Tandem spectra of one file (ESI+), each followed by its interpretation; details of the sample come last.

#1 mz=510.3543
166.068 ... 5
184.073 ... 12 C5H15NO4P+
246.123 ... 4
299.167 ... 4
301.143 ... 100 C11H26O7P+
302.144 ... 39
327.199 ... 8
392.778 ... 5
434.735 ... 6
507.328 ... 8
507.418 ... 7
508.322 ... 12
508.380 ... 21
510.356 ... 19 C25H53NO7P+ (precursor)
Assignment: Tentative composition C25H53NO7P+. Class: Glycerophospholipids. Estimated probability 0.58. tR 7.9 min.

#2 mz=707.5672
118.858 ... 8
124.999 ... 14
184.074 ... 100 C5H15NO4P+
185.078 ... 7
289.178 ... 7
337.104 ... 6
351.057 ... 8
366.201 ... 8
387.792 ... 8
413.272 ... 12
419.249 ... 7
423.214 ... 9
569.879 ... 10
707.575 ... 29 C38H80N2O7P+ (precursor)
Assignment: Tentatively the lipid PC O-30:1 (C38H76NO7P, [M+NH4]+). Estimated probability 0.70. tR 8.3 min.

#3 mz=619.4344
132.020 ... 7
297.246 ... 8
311.259 ... 59 C19H35O3+
312.257 ... 20
333.170 ... 17
334.166 ... 10
337.110 ... 14
338.110 ... 13
355.282 ... 10
411.747 ... 7
433.227 ... 7
464.773 ... 7
573.589 ... 8
619.437 ... 100 C33H64O8P+ (precursor)
Assignment: Tentative composition C33H64O8P+. Estimated probability 0.53. tR 8.6 min.
Ranked candidates for C33H63O8P [M+H]+: CCCCCCC=CCCCCCCCC(=O)OC(COC(=O)CCCCCCCCCCCC)COP(=O)(O)OC, p=0.12 | CCCCCCC=CCCCCCCCC(=O)OC(COC(=O)CCCCCCCCCCC)COP(=O)(O)OCC, p=0.05 | something else, p=0.83

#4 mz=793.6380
168.077 ... 5 C5H15NO3P+
184.074 ... 100 C5H15NO4P+
185.076 ... 12
185.173 ... 4
186.226 ... 6
187.016 ... 8
351.237 ... 7
379.304 ... 6
429.259 ... 7
435.220 ... 6
611.555 ... 5
790.578 ... 8
791.579 ... 8
793.642 ... 16 C43H90N2O8P+ (precursor)
Assignment: C43H90N2O8P+; most likely C43H86NO8P as [M+NH4]+. No structure assigned. This scan alone may not settle the call. Estimated probability 0.82. tR 8.9 min.

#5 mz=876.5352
184.074 ... 100 C5H15NO4P+
328.176 ... 7 C16H26NO6+
504.324 ... 8 C29H47NO4P+
578.085 ... 7
873.599 ... 4
874.589 ... 4
876.535 ... 32 C48H79NO11P+ (precursor)
Assignment: Tentatively CCC=CCC(O)C=CC=CC=CC(O)CC=CCC=CCCC(=O)OCC(COP(=O)([O-])OCC[N+](C)(C)C)OC(=O)CCCCCCCCc1oc(CCC)c(C)c1C or a related isomer (C48H78NO11P, [M+H]+). Estimated probability 0.51. tR 9.3 min.
Ranked candidates for C48H78NO11P [M+H]+: CCC=CCC(O)C=CC=CC=CC(O)CC=CCC=CCCC(=O)OCC(COP(=O)([O-])OCC[N+](C)(C)C)OC(=O)CCCCCCCCc1oc(CCC)c(C)c1C, p=0.20 | CCC=CCC(O)C=CC=CCC=CC=CC(O)C=CCCCC(=O)OC(COC(=O)CCCCCCCCc1oc(CCC)c(C)c1C)COP(=O)([O-])OCC[N+](C)(C)C, p=0.10 | CCC=CCC(O)C=CC=CCC=CC=CC(O)C=CCCCC(=O)OCC(COP(=O)([O-])OCC[N+](C)(C)C)OC(=O)CCCCCCCCc1oc(CCC)c(C)c1C, p=0.04 | something else, p=0.66

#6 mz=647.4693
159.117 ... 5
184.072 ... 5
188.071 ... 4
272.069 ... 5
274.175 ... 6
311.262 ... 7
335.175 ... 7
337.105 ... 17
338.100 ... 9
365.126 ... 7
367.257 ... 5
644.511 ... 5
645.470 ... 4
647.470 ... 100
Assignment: Low-mass fragments fit 159.117 C12H15+. tR 9.4 min.

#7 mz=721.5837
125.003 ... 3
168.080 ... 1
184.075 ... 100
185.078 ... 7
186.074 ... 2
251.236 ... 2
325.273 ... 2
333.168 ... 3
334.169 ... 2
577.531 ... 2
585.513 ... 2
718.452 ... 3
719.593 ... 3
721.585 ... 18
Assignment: C39H82N2O7P+; most likely C39H81N2O7P as [M+H]+. No structure assigned. Estimated probability 0.82. tR 9.6 min.

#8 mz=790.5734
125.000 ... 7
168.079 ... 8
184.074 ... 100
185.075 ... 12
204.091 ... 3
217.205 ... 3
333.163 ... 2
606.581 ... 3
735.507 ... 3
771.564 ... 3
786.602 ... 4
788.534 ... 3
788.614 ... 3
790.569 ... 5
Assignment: Ion formula C44H82NNaO7P+; adduct and structure open. Class: Glycerophospholipids. This ion alone may not settle the call. Estimated probability 0.94. tR 9.8 min.

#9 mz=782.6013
104.106 ... 6 C5H14NO+
124.998 ... 5
184.074 ... 100 C5H15NO4P+
185.077 ... 7
359.259 ... 9 C23H35O3+
361.275 ... 7 C23H37O3+
392.295 ... 4
500.280 ... 7 C25H43NO7P+
591.672 ... 4
698.515 ... 4
750.543 ... 5
779.624 ... 6
780.588 ... 17
782.606 ... 14 C45H85NO7P+ (precursor)
Assignment: Tentative composition C45H85NO7P+. Estimated probability 0.58. tR 10.1 min.

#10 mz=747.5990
168.079 ... 67 C5H15NO3P+
169.080 ... 6
184.074 ... 100 C5H15NO4P+
185.077 ... 5
265.251 ... 6
325.266 ... 7
326.280 ... 6
359.259 ... 11
392.291 ... 8 C20H43NO4P+
463.298 ... 12
609.532 ... 16
745.502 ... 5
745.587 ... 13
747.598 ... 27 C41H84N2O7P+ (precursor)
Assignment: C41H84N2O7P+; most likely C41H83N2O7P as [M+H]+. No structure assigned. Class: Glycerophospholipids. Estimated probability 0.73. tR 10.1 min.

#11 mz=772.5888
125.000 ... 7 C2H6O4P+
129.055 ... 6 C6H9O3+
168.080 ... 9 C12H10N+
184.074 ... 100 C5H15NO4P+
186.076 ... 13
333.169 ... 8
361.275 ... 10 C23H37O3+
463.306 ... 32
465.318 ... 8
502.289 ... 6
590.513 ... 7 C37H68NO4+
591.577 ... 10
738.538 ... 6
770.590 ... 9
Assignment: Tentative composition C43H83NO8P+. Estimated probability 0.78. tR 10.2 min.

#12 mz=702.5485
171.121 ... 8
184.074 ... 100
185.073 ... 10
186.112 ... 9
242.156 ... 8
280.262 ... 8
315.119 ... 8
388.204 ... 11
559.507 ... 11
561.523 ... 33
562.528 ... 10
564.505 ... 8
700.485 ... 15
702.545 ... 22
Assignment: Ranked ion formulas (unconfirmed): C39H77NO7P+ (86% of fragment height). tR 10.2 min.

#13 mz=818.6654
168.080 ... 7
184.074 ... 100 C5H15NO4P+
185.079 ... 8
254.246 ... 8
617.914 ... 7
637.546 ... 11
638.629 ... 7 C44H80NO+
656.612 ... 19 C40H83NO3P+
657.625 ... 12 C44H81O3+
658.620 ... 7
756.538 ... 8
804.527 ... 9
815.625 ... 11
816.571 ... 15
Assignment: Likely the lipid PC 38:0 (C46H92NO8P, [M+H]+). Estimated probability 0.75. tR 10.7 min.

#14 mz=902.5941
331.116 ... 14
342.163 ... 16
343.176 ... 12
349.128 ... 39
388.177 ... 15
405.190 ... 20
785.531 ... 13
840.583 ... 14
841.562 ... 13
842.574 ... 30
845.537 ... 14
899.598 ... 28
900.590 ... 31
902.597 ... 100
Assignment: Neutral losses: C2H4O2 to 842.574. tR 11.3 min.

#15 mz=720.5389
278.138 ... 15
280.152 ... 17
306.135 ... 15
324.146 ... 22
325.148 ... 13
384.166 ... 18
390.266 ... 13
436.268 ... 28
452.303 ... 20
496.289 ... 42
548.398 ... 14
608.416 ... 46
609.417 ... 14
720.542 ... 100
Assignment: Ranked ion formulas (unconfirmed): C42H74NO8+ (91% of fragment height); C40H75NNaO8+ (91% of fragment height). tR 12.2 min.

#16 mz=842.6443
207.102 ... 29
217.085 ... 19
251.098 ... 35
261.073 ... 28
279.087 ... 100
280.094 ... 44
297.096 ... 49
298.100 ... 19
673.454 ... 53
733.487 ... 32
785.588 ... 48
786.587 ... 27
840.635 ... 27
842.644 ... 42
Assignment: Neutral losses: C4H8 to 786.587. tR 13.8 min.

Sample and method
Source: Tunicata
Instrument: Bruker Maxis qTOF
Preparation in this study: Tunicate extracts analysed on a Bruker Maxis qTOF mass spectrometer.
Sample: setting: South Africa marine collection; method: Bruker Maxis qTOF; material: tunicate extract
Data set: South African Tunicate Collection
